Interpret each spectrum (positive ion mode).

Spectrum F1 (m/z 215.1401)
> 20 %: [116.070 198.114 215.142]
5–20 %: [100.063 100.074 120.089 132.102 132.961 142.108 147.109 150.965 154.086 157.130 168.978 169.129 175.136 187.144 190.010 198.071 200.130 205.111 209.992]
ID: Precursor loses NH3 to 198.114, CO to 187.144. Fragments with one fitting formula: 116.070 C5H10NO2+. tR 81 s.

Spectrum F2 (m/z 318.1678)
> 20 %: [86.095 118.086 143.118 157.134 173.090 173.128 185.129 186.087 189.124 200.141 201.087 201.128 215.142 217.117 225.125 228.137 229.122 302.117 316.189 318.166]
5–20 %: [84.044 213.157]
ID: Ion C13H24N3O6+, likely [M+H]+ of C13H23N3O6; structure open. This scan alone may not settle the call. (p = 0.90). tR 87 s.
Fragment ions: 84.044: C4H6NO+; 86.095: C5H12N+; 118.086: C5H12NO2+; 143.118: C7H15N2O+ (loss of C6H9NO5); 157.134: C8H17N2O+ (loss of C5H7NO5); 173.128: C8H17N2O2+ (loss of C5H7NO4); 185.129: C9H17N2O2+ (loss of C4H7NO4); 186.087: C7H12N3O3+ (loss of C6H12O3); 189.124: C8H17N2O3+ (loss of C5H7NO3); 201.087: C8H13N2O4+ (loss of C5H11NO2); 217.117: C9H17N2O4+ (loss of C4H7NO2); 225.125: C11H17N2O3+ (loss of C2H7NO3); 318.166: precursor

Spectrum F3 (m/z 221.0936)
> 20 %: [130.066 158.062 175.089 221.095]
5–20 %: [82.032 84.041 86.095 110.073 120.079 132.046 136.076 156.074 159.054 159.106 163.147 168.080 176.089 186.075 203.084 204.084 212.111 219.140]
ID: Precursor loses H2O to 203.084. Fragments with one fitting formula: 86.095 C5H12N+. Possible markers: 86.095 (leucine or isoleucine immonium). tR 88 s.

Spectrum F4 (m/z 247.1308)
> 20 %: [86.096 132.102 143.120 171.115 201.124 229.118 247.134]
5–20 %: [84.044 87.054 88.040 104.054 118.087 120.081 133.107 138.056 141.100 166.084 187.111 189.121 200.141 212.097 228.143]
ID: Precursor loses H2O to 229.118, CH2O2 to 201.124, C5H7NO3 to 118.087. Fragments with one fitting formula: 118.087 C5H12NO2+, 88.040 C3H6NO2+, 87.054 C3H7N2O+, 86.096 C5H12N+. Possible markers: 86.096 (leucine or isoleucine immonium). tR 89 s.

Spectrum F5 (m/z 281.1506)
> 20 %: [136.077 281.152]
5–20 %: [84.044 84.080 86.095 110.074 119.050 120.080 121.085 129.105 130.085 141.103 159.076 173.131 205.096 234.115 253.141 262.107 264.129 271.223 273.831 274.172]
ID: Likely Tyrosyl-Valine, CC(C)C(NC(=O)C(N)Cc1ccc(O)cc1)C(=O)O or a close isomer (C14H20N2O4, [M+H]+). (p = 0.78). tR 90 s.
Ranked candidates for C14H20N2O4 [M+H]+: Tyrosyl-Valine, CC(C)C(NC(=O)C(N)Cc1ccc(O)cc1)C(=O)O: 0.78; other: 0.22
Fragment ions: 84.044: C4H6NO+ (loss of C10H15NO3); 84.080: C5H10N+ (loss of C9H11NO4); 86.095: C5H12N+ (loss of C9H9NO4); 119.050: C8H7O+ (loss of C6H14N2O3); 120.080: C8H10N+ (loss of C6H11NO4); 121.085: C5H13O3+ (loss of C9H8N2O); 130.085: C6H12NO2+ (loss of C8H9NO2); 136.077: C8H10NO+ (loss of C6H11NO3); 141.103: C7H13N2O+ (loss of C7H8O3); 159.076: C6H11N2O3+ (loss of C8H10O); 173.131: C13H17+ (loss of CH4N2O4); 205.096: C11H13N2O2+ (loss of C3H8O2); 281.152: precursor

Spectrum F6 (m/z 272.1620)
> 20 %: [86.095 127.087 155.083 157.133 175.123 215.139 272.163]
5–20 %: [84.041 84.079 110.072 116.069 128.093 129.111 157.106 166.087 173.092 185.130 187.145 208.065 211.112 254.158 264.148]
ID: [M+H]+ of C12H21N3O4; a weak lead is Gly-Pro-Val, CC(C)C(NC(=O)C1CCCN1C(=O)CN)C(=O)O or something close to it. This scan alone may not settle the call. (p = 0.51). tR 90 s.
Ranked candidates for C12H21N3O4 [M+H]+: Gly-Pro-Val, CC(C)C(NC(=O)C1CCCN1C(=O)CN)C(=O)O: 0.51; other: 0.49
Fragment ions: 84.079: C5H10N+ (loss of C7H12N2O4); 86.095: C5H12N+ (loss of C7H10N2O4); 110.072: C5H8N3+ (loss of C7H14O4); 116.069: C5H10NO2+ (loss of C7H12N2O2); 127.087: C6H11N2O+ (loss of C6H11NO3); 157.133: C8H17N2O+ (loss of C4H5NO3); 166.087: C9H12NO2+ (loss of C3H10N2O2); 173.092: C7H13N2O3+ (loss of C5H9NO); 175.123: C11H15N2+ (loss of CH7NO4); 185.130: C9H17N2O2+ (loss of C3H5NO2); 187.145: C9H19N2O2+ (loss of C3H3NO2); 215.139: C10H19N2O3+ (loss of C2H3NO); 272.163: precursor

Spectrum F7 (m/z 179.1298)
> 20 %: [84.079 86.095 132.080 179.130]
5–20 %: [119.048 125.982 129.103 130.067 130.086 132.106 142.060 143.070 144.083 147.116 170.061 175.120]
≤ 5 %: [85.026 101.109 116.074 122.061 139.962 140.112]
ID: Fragments with one fitting formula: 86.095 C5H12N+, 84.079 C5H10N+. Possible markers: 86.095 (leucine or isoleucine immonium), 84.079 (lysine or pipecolate immonium). tR 91 s.

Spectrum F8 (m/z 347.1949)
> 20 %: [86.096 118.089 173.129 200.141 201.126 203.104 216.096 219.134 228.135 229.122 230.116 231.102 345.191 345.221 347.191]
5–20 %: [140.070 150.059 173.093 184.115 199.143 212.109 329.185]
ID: Tentative formulas, best first: C19H27N2O4+ 0.08. Precursor loses H2O to 329.185. Fragments with one fitting formula: 86.096 C5H12N+. Possible markers: 86.096 (leucine or isoleucine immonium). tR 92 s.

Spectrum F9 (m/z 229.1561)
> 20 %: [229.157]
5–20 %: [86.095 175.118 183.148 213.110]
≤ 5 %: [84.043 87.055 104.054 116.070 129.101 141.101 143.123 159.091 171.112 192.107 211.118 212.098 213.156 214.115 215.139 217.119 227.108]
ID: Composition C11H21N2O3+; not identified further. This scan alone may not settle the call. tR 93 s.

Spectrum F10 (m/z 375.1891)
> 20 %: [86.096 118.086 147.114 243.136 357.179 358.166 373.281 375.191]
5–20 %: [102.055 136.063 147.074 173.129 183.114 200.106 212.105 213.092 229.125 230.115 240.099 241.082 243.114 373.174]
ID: Ion C15H27N4O7+, likely [M+H]+ of C15H26N4O7; structure open. This scan alone may not settle the call. (p = 0.84). tR 94 s.
Ranked candidates for C15H26N4O7 [M+H]+: Gln-Glu-Val, CC(C)C(NC(=O)C(CCC(=O)O)NC(=O)C(N)CCC(N)=O)C(=O)O: 0.28; Glu-Gln-Val, CC(C)C(NC(=O)C(CCC(N)=O)NC(=O)C(N)CCC(=O)O)C(=O)O: 0.07; other: 0.65
Fragment ions: 86.096: C5H12N+; 102.055: C4H8NO2+; 118.086: C5H12NO2+; 147.114: C6H15N2O2+; 173.129: C8H17N2O2+; 183.114: C9H15N2O2+ (loss of C6H12N2O5); 241.082: C10H13N2O5+ (loss of C5H14N2O2); 243.114: C14H15N2O2+ (loss of CH12N2O5); 357.179: C15H25N4O6+ (loss of H2O); 375.191: precursor

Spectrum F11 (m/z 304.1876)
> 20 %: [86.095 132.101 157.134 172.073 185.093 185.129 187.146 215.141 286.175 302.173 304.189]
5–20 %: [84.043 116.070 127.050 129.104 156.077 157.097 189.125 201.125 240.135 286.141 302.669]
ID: Ion formula probably C13H26N3O5+. (p = 0.53). tR 94 s.
Ranked candidates for C13H25N3O5 [M+H]+: Ala-Leu-Thr, CC(C)CC(NC(=O)C(C)N)C(=O)NC(C(=O)O)C(C)O: 0.09; Ala-Thr-Leu, CC(C)CC(NC(=O)C(NC(=O)C(C)N)C(C)O)C(=O)O: 0.04; Ala-Ile-Thr, CCC(C)C(NC(=O)C(C)N)C(=O)NC(C(=O)O)C(C)O: 0.03; other: 0.84
Fragment ions: 86.095: C5H12N+; 116.070: C5H10NO2+ (loss of C8H16N2O3); 127.050: C5H7N2O2+ (loss of C8H19NO3); 132.101: C6H14NO2+ (loss of C7H12N2O3); 156.077: C6H10N3O2+ (loss of C7H16O3); 157.097: C7H13N2O2+ (loss of C6H13NO3); 157.134: C8H17N2O+ (loss of C5H9NO4); 185.093: C8H13N2O3+ (loss of C5H13NO2); 185.129: C9H17N2O2+ (loss of C4H9NO3); 201.125: C9H17N2O3+ (loss of C4H9NO2); 286.175: C13H24N3O4+ (loss of H2O); 304.189: precursor

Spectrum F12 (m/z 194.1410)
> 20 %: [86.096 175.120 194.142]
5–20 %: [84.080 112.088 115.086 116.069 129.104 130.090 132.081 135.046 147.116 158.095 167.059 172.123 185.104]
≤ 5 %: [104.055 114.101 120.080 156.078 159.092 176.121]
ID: Tentative formulas, best first: C8H20NO4+ 0.13. Fragments with one fitting formula: 115.086 C5H11N2O+, 86.096 C5H12N+. Possible markers: 86.096 (leucine or isoleucine immonium). tR 94 s.

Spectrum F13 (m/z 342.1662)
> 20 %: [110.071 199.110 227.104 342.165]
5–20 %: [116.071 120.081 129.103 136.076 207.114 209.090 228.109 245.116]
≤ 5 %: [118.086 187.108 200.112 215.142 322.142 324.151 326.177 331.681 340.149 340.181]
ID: Ion C15H24N3O6+, likely [M+H]+ of C15H23N3O6; structure open. (p = 0.87). tR 96 s.
Fragment ions: 110.071: C5H8N3+; 116.071: C5H10NO2+; 118.086: C5H12NO2+; 120.081: C8H10N+; 129.103: C6H13N2O+; 136.076: C8H10NO+; 187.108: C8H15N2O3+ (loss of C7H9NO3); 207.114: C11H15N2O2+ (loss of C4H9NO4); 209.090: C10H13N2O3+ (loss of C5H11NO3); 227.104: C10H15N2O4+ (loss of C5H9NO2); 342.165: precursor

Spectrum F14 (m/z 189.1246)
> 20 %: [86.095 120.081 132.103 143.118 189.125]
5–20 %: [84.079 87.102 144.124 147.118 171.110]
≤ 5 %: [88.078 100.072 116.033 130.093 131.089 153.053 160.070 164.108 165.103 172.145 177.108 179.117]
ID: [M+H]+ of C8H16N2O3; a weak lead is Gly-Leu, CC(C)CC(NC(=O)CN)C(=O)O or something close to it. This scan alone may not settle the call. (p = 0.54). tR 96 s.
Ranked candidates for C8H16N2O3 [M+H]+: Gly-Leu, CC(C)CC(NC(=O)CN)C(=O)O: 0.54; Gly-Ile, CCC(C)C(NC(=O)CN)C(=O)O: 0.06; other: 0.40
Fragment ions: 86.095: C5H12N+ (loss of C3H5NO3); 132.103: C6H14NO2+ (loss of C2H3NO); 143.118: C7H15N2O+ (loss of CH2O2); 189.125: precursor

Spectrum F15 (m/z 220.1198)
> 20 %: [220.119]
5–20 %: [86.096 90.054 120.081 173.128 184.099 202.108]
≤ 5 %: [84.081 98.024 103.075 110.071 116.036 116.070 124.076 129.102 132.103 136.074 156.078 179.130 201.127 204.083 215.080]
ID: Likely pantothenic acid, CC(C)(CO)C(O)C(=O)NCCC(=O)O (C9H17NO5, [M+H]+). (p = 0.80). tR 98 s.
Ranked candidates for C9H17NO5 [M+H]+: pantothenic acid, CC(C)(CO)C(O)C(=O)NCCC(=O)O: 0.80; 3-[(3,5-dihydroxy-3-methylpentanoyl)amino]propanoic acid, CC(O)(CCO)CC(=O)NCCC(=O)O: 0.05; CC(C)(CO)C(O)C(=O)OCCC(N)=O: 0.04; other: 0.11
Fragment ions: 84.081: C5H10N+ (loss of C4H8O5); 86.096: C5H12N+ (loss of C4H6O5); 90.054: C3H8NO2+ (loss of C6H10O3); 98.024: C4H4NO2+ (loss of C5H14O3); 103.075: C5H11O2+ (piece *C(O)C(C)(C)CO); 116.070: C5H10NO2+ (loss of C4H8O3); 120.081: C8H10N+ (loss of CH8O5); 124.076: C7H10NO+ (loss of C2H8O4); 132.103: C6H14NO2+ (loss of C3H4O3); 202.108: C9H16NO4+ (loss of H2O); 220.119: precursor

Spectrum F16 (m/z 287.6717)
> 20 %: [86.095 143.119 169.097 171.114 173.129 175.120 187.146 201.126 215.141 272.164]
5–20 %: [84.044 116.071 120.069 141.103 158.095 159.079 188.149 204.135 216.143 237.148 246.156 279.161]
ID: Fragments with one fitting formula: 86.095 C5H12N+. Possible markers: 86.095 (leucine or isoleucine immonium). tR 99 s.

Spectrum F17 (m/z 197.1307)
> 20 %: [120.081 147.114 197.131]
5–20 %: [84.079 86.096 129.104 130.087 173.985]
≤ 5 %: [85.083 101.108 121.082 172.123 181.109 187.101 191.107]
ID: Fragments with one fitting formula: 130.087 C6H12NO2+. tR 100 s.

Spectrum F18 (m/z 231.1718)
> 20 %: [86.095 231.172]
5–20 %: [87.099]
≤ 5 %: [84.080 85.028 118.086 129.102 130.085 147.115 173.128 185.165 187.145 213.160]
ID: Ion C11H23N2O3+, likely [M+H]+ of C11H22N2O3; structure open. (p = 0.99). tR 103 s.
Ranked candidates for C11H22N2O3 [M+H]+: CCCCNCC(=O)NC(C(=O)O)C(C)C: 0.06; Leucylvaline, CC(C)CC(N)C(=O)NC(C(=O)O)C(C)C: 0.04; other: 0.90
Fragment ions: 86.095: C5H12N+ (loss of C6H11NO3); 129.102: C6H13N2O+ (loss of C5H10O2); 231.172: precursor

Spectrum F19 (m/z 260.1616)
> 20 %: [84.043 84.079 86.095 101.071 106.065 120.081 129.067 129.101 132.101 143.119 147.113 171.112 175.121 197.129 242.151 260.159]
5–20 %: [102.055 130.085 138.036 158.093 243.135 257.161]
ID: Ion C11H22N3O4+, likely [M+H]+ of C11H21N3O4; structure open. (p = 0.76). tR 104 s.
Fragment ions: 84.043: C4H6NO+ (loss of C7H16N2O3); 84.079: C5H10N+ (loss of C6H12N2O4); 86.095: C5H12N+ (loss of C6H10N2O4); 101.071: C4H9N2O+ (loss of C7H13NO3); 102.055: C4H8NO2+ (loss of C7H14N2O2); 106.065: C7H8N+ (loss of C4H14N2O4); 120.081: C8H10N+ (loss of C3H12N2O4); 129.067: C5H9N2O2+ (loss of C6H13NO2); 129.101: C6H13N2O+ (loss of C5H9NO3); 130.085: C6H12NO2+ (loss of C5H10N2O2); 132.101: C6H14NO2+ (loss of C5H8N2O2); 143.119: C7H15N2O+ (loss of C4H7NO3); 147.113: C6H15N2O2+ (loss of C5H7NO2); 158.093: C6H12N3O2+ (loss of C5H10O2); 171.112: C8H15N2O2+ (loss of C3H7NO2); 197.129: C10H17N2O2+ (loss of CH5NO2); 242.151: C11H20N3O3+ (loss of H2O); 243.135: C11H19N2O4+ (loss of NH3); 260.159: precursor

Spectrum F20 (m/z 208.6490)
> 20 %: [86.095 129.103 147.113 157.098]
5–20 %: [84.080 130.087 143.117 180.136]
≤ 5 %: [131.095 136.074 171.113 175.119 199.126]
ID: Not annotated. tR 105 s.

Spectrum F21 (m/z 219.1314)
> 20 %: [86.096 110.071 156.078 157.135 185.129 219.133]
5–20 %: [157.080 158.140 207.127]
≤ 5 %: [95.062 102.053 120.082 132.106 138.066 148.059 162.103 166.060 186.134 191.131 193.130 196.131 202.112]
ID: Fragments with one fitting formula: 86.096 C5H12N+. Possible markers: 86.096 (leucine or isoleucine immonium). tR 108 s.

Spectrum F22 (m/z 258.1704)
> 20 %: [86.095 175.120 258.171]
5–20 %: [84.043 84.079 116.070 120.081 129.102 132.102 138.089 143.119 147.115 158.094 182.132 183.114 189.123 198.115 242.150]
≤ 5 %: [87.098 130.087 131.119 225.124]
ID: Tentative formulas, best first: C13H24NO4+ 0.45. Fragments with one fitting formula: 116.070 C5H10NO2+, 86.095 C5H12N+, 84.079 C5H10N+. Possible markers: 86.095 (leucine or isoleucine immonium). tR 111 s.

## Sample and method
Source: Mus musculus
Acquired on: maXis
Study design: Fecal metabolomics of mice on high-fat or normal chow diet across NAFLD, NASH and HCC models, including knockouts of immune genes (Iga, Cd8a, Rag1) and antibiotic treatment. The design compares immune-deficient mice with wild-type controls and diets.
Strain: C57Bl/6
Treatment: high-fat diet
Genotype: Iga knockout
Material: feces
Method: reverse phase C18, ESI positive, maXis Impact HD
Time: 11 months
Extract: ethanol-water (9:1)
Health: obese no IgA
Antibiotics: none
Title: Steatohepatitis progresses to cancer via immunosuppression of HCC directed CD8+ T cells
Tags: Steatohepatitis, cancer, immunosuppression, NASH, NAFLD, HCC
